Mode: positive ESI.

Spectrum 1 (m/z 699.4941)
579.5361	15.1 C35H72NaO4+
601.5159	24.0 C37H70NaO4+
699.4922	100.0 precursor
Result: Ion C37H73NaO8P+, likely [M+Na]+ of C37H73O8P; structure open. Class: Glycerophospholipids. (p = 0.80). Eluted at 408 s.

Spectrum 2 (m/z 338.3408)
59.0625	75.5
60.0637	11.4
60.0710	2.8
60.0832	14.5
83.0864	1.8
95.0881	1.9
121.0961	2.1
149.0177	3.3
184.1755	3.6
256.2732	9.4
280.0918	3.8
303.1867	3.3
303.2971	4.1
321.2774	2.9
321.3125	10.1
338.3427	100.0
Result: Best ion formula, uncertain: C22H44NO+. The call may need more than this one scan. Eluted at 401 s.

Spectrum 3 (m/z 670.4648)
119.0859	13.6 C9H11+
267.2681	4.3 C18H35O+
413.3262	13.2 C24H45O5+
515.3706	10.1 C32H51O5+
519.3701	3.8
533.3837	23.0 C32H53O6+
653.4388	100.0 C40H61O7+
670.4650	72.4 precursor
Result: Ion C40H64NO7+, likely [M+NH4]+ of C40H60O7; structure open. (p = 0.79). Eluted at 325 s.
Candidates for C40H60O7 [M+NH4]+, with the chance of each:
- CCCCCCCCCCCCCCCCCC(=O)OCC(O)C1OC(c2ccc(C)cc2)OC2COC(c3ccc(C)cc3)OC21 0.30
- CCCCCCCCCCCCCCCCCC(=O)OCC(O)C1OC(c2ccc(C)c(C)c2)OC2COC(c3ccccc3)OC21 (in silico) 0.03
- CCCCCCCCCCCCCCCC(=O)OCC(O)C1OC(c2ccc(CC)cc2)OC2COC(c3ccc(CC)cc3)OC21 (in silico) 0.03
- other 0.64

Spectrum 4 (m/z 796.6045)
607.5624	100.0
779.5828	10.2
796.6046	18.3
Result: Best ion formula, uncertain: C42H87NO10P+. This scan alone may not settle the call. Eluted at 414 s.

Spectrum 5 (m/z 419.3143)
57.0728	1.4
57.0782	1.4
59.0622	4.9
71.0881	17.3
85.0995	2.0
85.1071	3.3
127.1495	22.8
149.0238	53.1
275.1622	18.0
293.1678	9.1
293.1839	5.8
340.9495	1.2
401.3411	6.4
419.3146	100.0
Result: Best ion formula, uncertain: C26H43O4+. The call may need more than this one scan. Eluted at 402 s.

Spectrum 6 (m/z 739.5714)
556.5060	16.9 C35H67NNaO2+
680.4979	31.5 C37H72NNaO6P+
739.5703	100.0 precursor
Result: Ion C40H81N2NaO6P+, likely [M+Na]+ of C40H81N2O6P; structure open. Class: Sphingolipids. (p = 0.89). Eluted at 373 s.

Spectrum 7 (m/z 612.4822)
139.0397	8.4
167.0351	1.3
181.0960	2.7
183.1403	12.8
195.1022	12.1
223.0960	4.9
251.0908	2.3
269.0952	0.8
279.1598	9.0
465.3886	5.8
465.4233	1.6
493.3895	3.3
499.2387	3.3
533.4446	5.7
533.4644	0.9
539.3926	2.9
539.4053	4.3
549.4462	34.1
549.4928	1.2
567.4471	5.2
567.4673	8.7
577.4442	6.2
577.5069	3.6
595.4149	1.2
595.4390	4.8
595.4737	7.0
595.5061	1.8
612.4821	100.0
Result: Precursor loses H2O + NH3 to 577.4442. Fragments with one fitting formula: 139.0397 C7H7O3+. No confident formula. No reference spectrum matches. Eluted at 398 s.

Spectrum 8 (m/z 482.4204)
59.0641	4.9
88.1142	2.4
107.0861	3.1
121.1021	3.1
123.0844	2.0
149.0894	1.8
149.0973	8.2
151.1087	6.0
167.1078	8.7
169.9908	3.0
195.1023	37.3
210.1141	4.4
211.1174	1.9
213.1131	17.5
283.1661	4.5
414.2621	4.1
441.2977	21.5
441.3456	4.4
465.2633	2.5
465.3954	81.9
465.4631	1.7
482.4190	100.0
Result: Precursor loses NH3 to 465.3954. Formula candidates: C29H56NO4+ (47% of fragment height). Under C29H56NO4+: main product ions: 465.3954 C29H53O4+, 213.1131 C11H17O4+, 195.1023 C11H15O3+, 167.1078 C10H15O2+. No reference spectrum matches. Eluted at 362 s.

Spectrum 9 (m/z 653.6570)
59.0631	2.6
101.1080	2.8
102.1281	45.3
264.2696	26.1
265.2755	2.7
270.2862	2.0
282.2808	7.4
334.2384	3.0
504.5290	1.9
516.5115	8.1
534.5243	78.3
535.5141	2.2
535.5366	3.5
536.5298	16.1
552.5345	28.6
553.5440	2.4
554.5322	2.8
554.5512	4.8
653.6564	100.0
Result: Fragments with one fitting formula: 102.1281 C6H16N+. Formula candidates: C41H85N2O3+ (61% of fragment height). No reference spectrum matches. Eluted at 428 s.

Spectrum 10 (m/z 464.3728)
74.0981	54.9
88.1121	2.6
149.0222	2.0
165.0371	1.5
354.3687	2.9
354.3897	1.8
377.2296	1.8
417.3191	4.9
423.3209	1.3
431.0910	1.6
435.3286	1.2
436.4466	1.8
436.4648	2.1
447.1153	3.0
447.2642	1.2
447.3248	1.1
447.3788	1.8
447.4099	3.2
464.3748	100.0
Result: Best ion formula, uncertain: C28H50NO4+. This scan alone may not settle the call. Eluted at 400 s.

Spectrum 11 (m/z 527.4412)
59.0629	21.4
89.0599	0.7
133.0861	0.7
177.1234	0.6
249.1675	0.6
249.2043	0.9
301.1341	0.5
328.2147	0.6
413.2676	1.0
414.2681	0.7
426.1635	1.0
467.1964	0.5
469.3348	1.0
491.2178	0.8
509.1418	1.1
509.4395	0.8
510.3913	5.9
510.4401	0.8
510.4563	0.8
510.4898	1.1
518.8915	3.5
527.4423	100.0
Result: Best ion formula, uncertain: C30H59N2O5+. Another ion of the same compound would help confirm this. Eluted at 357 s.

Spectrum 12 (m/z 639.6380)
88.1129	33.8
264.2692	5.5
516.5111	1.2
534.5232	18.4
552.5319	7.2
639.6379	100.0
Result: Fragments with one fitting formula: 88.1129 C5H14N+. Formula candidates: C40H83N2O3+ (42% of fragment height). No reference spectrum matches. Eluted at 423 s.

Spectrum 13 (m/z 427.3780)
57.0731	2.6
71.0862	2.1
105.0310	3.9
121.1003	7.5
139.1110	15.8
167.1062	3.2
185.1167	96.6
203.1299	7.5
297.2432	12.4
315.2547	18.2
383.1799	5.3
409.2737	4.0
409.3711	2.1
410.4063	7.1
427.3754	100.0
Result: Formula candidates: C26H51O4+ (57% of fragment height). Top candidate: [M+H]+ of C26H50O4. Under C26H51O4+: assigned ions: 315.2547 C18H35O4+, 297.2432 C18H33O3+, 185.1167 C10H17O3+, 139.1110 C9H15O+, 121.1003 C9H13+. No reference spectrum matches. Eluted at 328 s.

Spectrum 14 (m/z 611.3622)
387.1149	3.8 C24H20O3P+
443.1744	12.4
499.2391	54.5 C32H36O3P+
555.3021	39.8 C36H44O3P+
611.3617	100.0 precursor
Result: Best ion formula, uncertain: C40H52O3P+. Class: Benzene and substituted derivatives. (p = 0.66). Eluted at 358 s.
Candidates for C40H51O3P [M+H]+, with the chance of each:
- CC(C)(C)c1ccc(OP(Oc2ccc(-c3ccccc3)cc2)Oc2ccc(C(C)(C)C)cc2C(C)(C)C)c(C(C)(C)C)c1 (in silico) 0.10
- other 0.90

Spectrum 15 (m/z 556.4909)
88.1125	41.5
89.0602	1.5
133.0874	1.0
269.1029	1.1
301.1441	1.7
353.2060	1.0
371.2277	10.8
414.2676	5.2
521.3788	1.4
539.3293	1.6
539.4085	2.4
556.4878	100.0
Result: Fragments with one fitting formula: 88.1125 C5H14N+. Formula candidates: C33H66NO5+ (35% of fragment height). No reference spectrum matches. Eluted at 346 s.

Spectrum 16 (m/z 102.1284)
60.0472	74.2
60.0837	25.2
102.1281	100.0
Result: Best ion formula, uncertain: C6H16N+. Eluted at 409 s.

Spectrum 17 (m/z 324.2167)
55.0554	0.9
59.0516	1.0
86.0989	1.6
88.1159	1.3
97.0635	1.4
115.0747	3.1 C6H11O2+
131.0753	0.8
149.0227	33.1 C8H5O3+
161.1295	2.4
205.0845	13.8
238.9313	1.5
279.0930	6.5
279.1597	32.3 C16H23O4+
289.1622	1.2
289.1790	3.1 C18H25O3+
289.2021	2.3
306.1443	1.3
307.1967	5.6
307.2066	2.1
324.2162	100.0 precursor
Result: Best ion formula, uncertain: C18H30NO4+. The call may need more than this one scan. (p = 0.74). Eluted at 410 s.
Candidates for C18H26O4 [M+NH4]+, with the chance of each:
- Dipentyl phthalate, CCCCCOC(=O)c1ccccc1C(=O)OCCCCC 0.24
- other 0.76

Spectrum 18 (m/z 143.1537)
59.0625	9.0
60.0469	2.7
84.0809	6.1 C5H10N+
101.1082	11.6 C5H13N2+
102.0914	6.1
143.1543	100.0 precursor
Result: Ion C8H19N2+, likely [M+H]+ of C8H18N2; structure open. Class: Organonitrogen compounds. (p = 0.87). Eluted at 422 s.
Candidates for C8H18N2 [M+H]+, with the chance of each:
- N,N'-di(propan-2-yl)ethene-1,2-diamine, CC(C)NC=CNC(C)C 0.06
- N,N'-di(propan-2-yl)ethanimidamide, CC(=NC(C)C)NC(C)C 0.06
- other 0.88

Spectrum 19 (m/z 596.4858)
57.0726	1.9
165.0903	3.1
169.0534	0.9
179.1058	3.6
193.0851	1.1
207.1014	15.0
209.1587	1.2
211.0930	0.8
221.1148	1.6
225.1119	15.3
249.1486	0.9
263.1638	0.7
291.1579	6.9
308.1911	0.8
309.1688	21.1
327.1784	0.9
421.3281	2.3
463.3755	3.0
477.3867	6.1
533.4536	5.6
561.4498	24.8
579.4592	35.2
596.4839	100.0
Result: Precursor loses NH3 to 579.4592, H2O + NH3 to 561.4498. Formula candidates: C33H67NNaO6+ (87% of fragment height). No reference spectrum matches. Eluted at 383 s.

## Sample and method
Run type: standard
Material: lipid standards
Method: positive mode
Data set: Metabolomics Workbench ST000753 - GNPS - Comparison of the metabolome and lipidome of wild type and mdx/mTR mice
